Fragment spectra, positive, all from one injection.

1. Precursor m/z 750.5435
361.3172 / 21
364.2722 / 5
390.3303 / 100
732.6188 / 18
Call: Tentative composition C43H77NO7P+. A better scan would help confirm this. Retention 20.4 min.

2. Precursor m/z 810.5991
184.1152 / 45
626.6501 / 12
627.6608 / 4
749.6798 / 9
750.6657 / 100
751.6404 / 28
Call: Tentative composition C46H85NO8P+. A better scan would help confirm this. Some main peaks are unassigned, so the spectrum may be mixed. Retention 20.8 min.

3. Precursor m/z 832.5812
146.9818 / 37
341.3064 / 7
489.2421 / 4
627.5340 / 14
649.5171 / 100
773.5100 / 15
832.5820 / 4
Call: A weak lead: PC 38:4, C46H84NO8P, [M+Na]+. Retention 20.7 min.
Assigned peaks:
- m/z 146.9818 C2H5NaO4P+
- m/z 341.3064 C21H41O3+
- m/z 773.5100 C43H75NaO8P+ loss of C3H9N
- m/z 832.5820 C46H84NNaO8P+ precursor

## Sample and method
Source: Homo sapiens
MS platform: LTQ Velos ETD
Method: LC-MS/MS lipidomics, positive mode
Material: blood plasma
Study: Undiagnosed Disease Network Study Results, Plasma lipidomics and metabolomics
